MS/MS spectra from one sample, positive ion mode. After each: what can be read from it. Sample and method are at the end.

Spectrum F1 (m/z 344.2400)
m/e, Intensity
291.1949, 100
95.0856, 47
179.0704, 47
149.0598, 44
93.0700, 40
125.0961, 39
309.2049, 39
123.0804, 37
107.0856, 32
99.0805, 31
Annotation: Small ions: 107.0856 C8H11+, 95.0856 C7H11+, 93.0700 C7H9+. No formula scored well. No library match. It comes off at 194 s.

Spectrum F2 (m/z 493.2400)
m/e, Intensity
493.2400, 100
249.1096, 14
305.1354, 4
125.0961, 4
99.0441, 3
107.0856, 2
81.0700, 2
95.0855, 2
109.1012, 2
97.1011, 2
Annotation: Likely formula C24H38O9 ([M+Na]+, ion C24H38NaO9+). It comes off at 201 s.
Peaks:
493.2400 C24H38NaO9+ (precursor)
305.1354 C15H22NaO5+
249.1096 C12H18NaO4+
125.0961 C8H13O+
109.1012 C8H13+
107.0856 C8H11+
99.0441 C5H7O2+
97.1011 C7H13+
95.0855 C7H11+
81.0700 C6H9+

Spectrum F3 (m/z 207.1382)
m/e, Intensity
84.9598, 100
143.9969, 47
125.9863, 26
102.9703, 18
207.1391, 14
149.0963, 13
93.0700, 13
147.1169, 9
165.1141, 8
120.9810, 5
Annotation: Ion formula probably C13H19O2+. Possibly formed in the source. Some main peaks are unassigned, so the spectrum may be mixed. It comes off at 199 s.

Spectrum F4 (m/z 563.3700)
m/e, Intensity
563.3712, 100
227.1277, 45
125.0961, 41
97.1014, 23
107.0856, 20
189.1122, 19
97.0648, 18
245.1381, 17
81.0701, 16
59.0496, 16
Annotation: Small ions: 107.0856 C8H11+, 97.1014 C7H13+, 81.0701 C6H9+, 59.0496 C3H7O+. Tentative formulas, best first: C29H56O8P+ (score 0.31, explains 100%); C31H51N2O7+ (score 0.16, explains 100%); C36H51O5+ (score 0.08, explains 100%). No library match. It comes off at 198 s.

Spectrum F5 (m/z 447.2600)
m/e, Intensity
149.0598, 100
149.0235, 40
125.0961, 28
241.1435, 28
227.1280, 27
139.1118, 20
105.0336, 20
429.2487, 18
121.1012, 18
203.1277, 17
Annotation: Ion formula probably C22H39O9+. It comes off at 196 s.
Peaks:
429.2487 C22H37O8+ (H2O lost)
241.1435 C13H21O4+
227.1280 C12H19O4+
203.1277 C10H19O4+
149.0598 C9H9O2+
149.0235 C8H5O3+
139.1118 C9H15O+
125.0961 C8H13O+
121.1012 C9H13+
105.0336 C7H5O+

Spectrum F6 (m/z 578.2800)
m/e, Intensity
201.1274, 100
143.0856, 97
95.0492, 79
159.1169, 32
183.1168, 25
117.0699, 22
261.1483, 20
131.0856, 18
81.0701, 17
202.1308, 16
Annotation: Likely formula C26H40O13 ([M+NH4]+, ion C26H44NO13+). It comes off at 193 s.
Peaks:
261.1483 C16H21O3+
201.1274 C14H17O+
183.1168 C14H15+
159.1169 C12H15+
143.0856 C11H11+
131.0856 C10H11+
117.0699 C9H9+
95.0492 C6H7O+
81.0701 C6H9+

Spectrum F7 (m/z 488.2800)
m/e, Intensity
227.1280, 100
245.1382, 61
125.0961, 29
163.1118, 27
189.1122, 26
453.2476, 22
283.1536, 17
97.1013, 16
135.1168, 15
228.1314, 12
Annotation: Small ions: 135.1168 C10H15+, 97.1013 C7H13+. No formula scored well. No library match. It comes off at 200 s.

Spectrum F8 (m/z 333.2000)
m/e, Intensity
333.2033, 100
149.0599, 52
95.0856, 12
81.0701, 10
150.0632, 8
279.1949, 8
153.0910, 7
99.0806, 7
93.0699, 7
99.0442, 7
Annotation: Small ions: 95.0856 C7H11+, 93.0699 C7H9+, 81.0701 C6H9+. Tentative formulas, best first: C15H29N2O6+ (score 0.09, explains 91%). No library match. It comes off at 195 s.

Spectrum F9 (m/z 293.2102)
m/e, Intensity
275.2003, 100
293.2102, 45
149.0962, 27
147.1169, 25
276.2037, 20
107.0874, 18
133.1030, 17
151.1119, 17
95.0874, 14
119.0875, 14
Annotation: The ion is C18H29O3+. This scan alone may not settle the call. It comes off at 195 s.
Peaks:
293.2102 C18H29O3+ (precursor)
275.2003 C18H27O2+ (H2O lost)
151.1119 C10H15O+
149.0962 C10H13O+
147.1169 C11H15+

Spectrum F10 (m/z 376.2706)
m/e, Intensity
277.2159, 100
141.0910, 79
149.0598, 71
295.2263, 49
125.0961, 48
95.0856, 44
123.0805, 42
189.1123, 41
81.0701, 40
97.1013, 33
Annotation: Likely formula C19H34O6 ([M+NH4]+, ion C19H38NO6+). It comes off at 196 s.
Peaks:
295.2263 C18H31O3+ (CH7NO3 lost)
277.2159 C18H29O2+ (CH9NO4 lost)
189.1123 C9H17O4+
149.0598 C9H9O2+
141.0910 C8H13O2+
125.0961 C8H13O+
123.0805 C8H11O+
97.1013 C7H13+
95.0856 C7H11+
81.0701 C6H9+

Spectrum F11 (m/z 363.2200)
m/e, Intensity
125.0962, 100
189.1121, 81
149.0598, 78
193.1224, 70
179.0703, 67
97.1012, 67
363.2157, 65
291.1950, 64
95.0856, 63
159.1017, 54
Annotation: Small ions: 97.1012 C7H13+, 95.0856 C7H11+. Tentative formulas, best first: C18H35O5S+ (score 0.13, explains 92%). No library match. It comes off at 194 s.

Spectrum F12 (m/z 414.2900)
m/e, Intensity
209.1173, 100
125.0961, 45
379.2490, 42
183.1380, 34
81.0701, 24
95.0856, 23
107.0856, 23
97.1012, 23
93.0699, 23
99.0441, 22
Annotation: Small ions: 107.0856 C8H11+, 97.1012 C7H13+, 95.0856 C7H11+, 93.0699 C7H9+, 81.0701 C6H9+. No formula scored well. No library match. It comes off at 198 s.

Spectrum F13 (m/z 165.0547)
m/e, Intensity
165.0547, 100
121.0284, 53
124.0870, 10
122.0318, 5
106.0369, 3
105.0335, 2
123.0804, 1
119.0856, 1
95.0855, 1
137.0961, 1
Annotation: Ion formula probably C9H9O3+. It comes off at 200 s.
Peaks:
165.0547 C9H9O3+ (precursor)
121.0284 C7H5O2+ (C2H4O lost)
105.0335 C7H5O+ (C2H4O2 lost)

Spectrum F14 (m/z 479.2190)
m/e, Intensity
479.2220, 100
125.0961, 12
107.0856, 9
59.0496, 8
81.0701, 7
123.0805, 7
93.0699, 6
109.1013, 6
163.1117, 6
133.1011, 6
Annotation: Small ions: 133.1011 C10H13+, 109.1013 C8H13+, 107.0856 C8H11+, 93.0699 C7H9+, 81.0701 C6H9+, 59.0496 C3H7O+. Tentative formulas, best first: C32H31O4+ (score 0.10, explains 100%). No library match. It comes off at 194 s.

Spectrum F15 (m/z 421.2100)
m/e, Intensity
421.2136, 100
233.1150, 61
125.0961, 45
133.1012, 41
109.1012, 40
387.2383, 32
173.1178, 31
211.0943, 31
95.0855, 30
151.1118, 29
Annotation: Small ions: 173.1178 C9H17O3+, 133.1012 C10H13+, 109.1012 C8H13+, 95.0855 C7H11+. No formula scored well. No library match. It comes off at 199 s.

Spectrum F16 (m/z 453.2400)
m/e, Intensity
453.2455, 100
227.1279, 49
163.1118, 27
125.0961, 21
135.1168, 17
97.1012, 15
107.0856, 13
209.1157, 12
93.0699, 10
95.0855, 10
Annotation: Small ions: 135.1168 C10H15+, 107.0856 C8H11+, 97.1012 C7H13+, 95.0855 C7H11+, 93.0699 C7H9+. No formula scored well. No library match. It comes off at 201 s.

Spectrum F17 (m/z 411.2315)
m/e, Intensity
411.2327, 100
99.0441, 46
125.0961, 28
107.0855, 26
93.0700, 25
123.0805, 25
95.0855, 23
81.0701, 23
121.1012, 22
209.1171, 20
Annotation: Small ions: 121.1012 C9H13+, 107.0855 C8H11+, 95.0855 C7H11+, 93.0700 C7H9+, 81.0701 C6H9+. Tentative formulas, best first: C29H31O2+ (score 0.37, explains 95%). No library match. It comes off at 198 s.

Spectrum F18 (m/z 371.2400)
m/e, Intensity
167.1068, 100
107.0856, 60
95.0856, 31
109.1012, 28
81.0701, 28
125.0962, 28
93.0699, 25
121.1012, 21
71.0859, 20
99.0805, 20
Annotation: Ion formula probably C20H35O6+. This ion alone may not settle the call. It comes off at 200 s.
Peaks:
167.1068 C10H15O2+
125.0962 C8H13O+
121.1012 C9H13+
109.1012 C8H13+
107.0856 C8H11+
99.0805 C6H11O+
95.0856 C7H11+
93.0699 C7H9+
81.0701 C6H9+
71.0859 C5H11+

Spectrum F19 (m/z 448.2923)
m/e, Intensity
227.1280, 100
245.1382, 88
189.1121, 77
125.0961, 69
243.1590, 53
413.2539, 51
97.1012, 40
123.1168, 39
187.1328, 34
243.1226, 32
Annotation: Ion formula probably C22H42NO8+. It comes off at 201 s.
Peaks:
413.2539 C22H37O7+ (H2O + NH3 lost)
245.1382 C12H21O5+
243.1590 C13H23O4+
243.1226 C12H19O5+
227.1280 C12H19O4+
189.1121 C9H17O4+
187.1328 C10H19O3+
125.0961 C8H13O+
123.1168 C9H15+
97.1012 C7H13+

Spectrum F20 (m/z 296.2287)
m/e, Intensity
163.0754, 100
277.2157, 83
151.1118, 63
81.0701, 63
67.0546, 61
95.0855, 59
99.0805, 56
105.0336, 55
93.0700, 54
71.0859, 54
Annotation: Ion formula probably C18H31O3+. The selected precursor is its M+1 isotope peak. It comes off at 196 s.

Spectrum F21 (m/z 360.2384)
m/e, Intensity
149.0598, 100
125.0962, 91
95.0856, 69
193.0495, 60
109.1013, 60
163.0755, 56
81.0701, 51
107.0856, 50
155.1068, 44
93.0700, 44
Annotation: Likely formula C18H30O6 ([M+NH4]+, ion C18H34NO6+). It comes off at 199 s.
Peaks:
193.0495 C10H9O4+
163.0755 C10H11O2+
155.1068 C9H15O2+
149.0598 C9H9O2+
125.0962 C8H13O+
109.1013 C8H13+
107.0856 C8H11+
95.0856 C7H11+
93.0700 C7H9+
81.0701 C6H9+

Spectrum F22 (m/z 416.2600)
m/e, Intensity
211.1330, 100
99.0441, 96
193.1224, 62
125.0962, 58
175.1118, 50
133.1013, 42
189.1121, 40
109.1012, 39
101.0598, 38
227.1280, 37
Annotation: Small ions: 133.1013 C10H13+, 109.1012 C8H13+. No formula scored well. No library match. It comes off at 198 s.

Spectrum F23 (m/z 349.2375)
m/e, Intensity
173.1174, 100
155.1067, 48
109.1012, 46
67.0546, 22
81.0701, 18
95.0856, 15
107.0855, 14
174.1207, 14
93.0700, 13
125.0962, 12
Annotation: The ion is C21H33O4+. This scan alone may not settle the call. It comes off at 197 s.
Peaks:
173.1174 C9H17O3+
155.1067 C9H15O2+
125.0962 C8H13O+
109.1012 C8H13+
107.0855 C8H11+
95.0856 C7H11+
93.0700 C7H9+
81.0701 C6H9+
67.0546 C5H7+

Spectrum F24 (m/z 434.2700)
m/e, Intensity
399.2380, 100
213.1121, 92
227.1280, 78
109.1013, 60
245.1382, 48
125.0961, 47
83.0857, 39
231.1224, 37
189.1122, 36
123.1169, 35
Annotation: Small ions: 123.1169 C9H15+, 109.1013 C8H13+, 83.0857 C6H11+. No formula scored well. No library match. It comes off at 193 s.

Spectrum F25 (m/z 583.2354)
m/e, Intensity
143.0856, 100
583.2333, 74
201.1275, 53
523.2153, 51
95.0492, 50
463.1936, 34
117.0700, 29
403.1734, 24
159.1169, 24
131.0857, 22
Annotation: Ion formula probably C26H40NaO13+. It comes off at 194 s.
Peaks:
583.2333 C26H40NaO13+ (precursor)
523.2153 C24H36NaO11+ (C2H4O2 lost)
403.1734 C20H28NaO7+
201.1275 C14H17O+
159.1169 C12H15+
143.0856 C11H11+
131.0857 C10H11+
117.0700 C9H9+
95.0492 C6H7O+

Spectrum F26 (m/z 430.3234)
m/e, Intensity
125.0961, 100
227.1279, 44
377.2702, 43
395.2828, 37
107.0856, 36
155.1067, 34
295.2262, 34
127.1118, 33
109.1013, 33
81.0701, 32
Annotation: Small ions: 109.1013 C8H13+, 107.0856 C8H11+, 81.0701 C6H9+. No formula scored well. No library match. It comes off at 199 s.

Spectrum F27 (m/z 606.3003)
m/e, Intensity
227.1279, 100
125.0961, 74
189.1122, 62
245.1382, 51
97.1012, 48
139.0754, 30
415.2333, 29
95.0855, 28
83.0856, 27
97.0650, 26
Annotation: Small ions: 97.1012 C7H13+, 95.0855 C7H11+, 83.0856 C6H11+. No formula scored well. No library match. It comes off at 196 s.

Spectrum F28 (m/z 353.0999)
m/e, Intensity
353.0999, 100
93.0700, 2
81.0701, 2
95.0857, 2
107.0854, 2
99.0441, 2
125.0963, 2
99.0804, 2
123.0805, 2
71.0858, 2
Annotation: Likely formula C18H18O6 ([M+Na]+, ion C18H18NaO6+). This scan alone may not settle the call. It comes off at 200 s.
Peaks:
353.0999 C18H18NaO6+ (precursor)
125.0963 C8H13O+
123.0805 C8H11O+
107.0854 C8H11+
99.0804 C6H11O+
99.0441 C5H7O2+
95.0857 C7H11+
93.0700 C7H9+
81.0701 C6H9+
71.0858 C5H11+

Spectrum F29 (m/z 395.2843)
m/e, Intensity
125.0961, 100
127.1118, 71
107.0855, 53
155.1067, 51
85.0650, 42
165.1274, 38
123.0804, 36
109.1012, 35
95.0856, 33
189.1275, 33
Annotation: Small ions: 109.1012 C8H13+, 107.0855 C8H11+, 95.0856 C7H11+. Tentative formulas, best first: C20H43O5S+ (score 0.12, explains 100%). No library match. It comes off at 196 s.

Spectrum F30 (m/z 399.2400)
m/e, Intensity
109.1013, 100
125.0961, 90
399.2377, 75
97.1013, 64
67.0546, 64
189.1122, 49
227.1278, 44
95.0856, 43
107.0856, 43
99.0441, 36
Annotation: Likely formula C21H34O7 ([M+H]+, ion C21H35O7+). It comes off at 197 s.
Peaks:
399.2377 C21H35O7+ (precursor)
227.1278 C12H19O4+
189.1122 C9H17O4+
125.0961 C8H13O+
109.1013 C8H13+
107.0856 C8H11+
99.0441 C5H7O2+
97.1013 C7H13+
95.0856 C7H11+
67.0546 C5H7+

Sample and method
Sample origin: Homo sapiens
MS platform: Q Exactive
Extract: ethanol-water (9:1)
Material: arm skin swab
Time: day 1
Method: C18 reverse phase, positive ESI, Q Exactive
Tags: SEED, untargeted metabolomics, fecal
Accession: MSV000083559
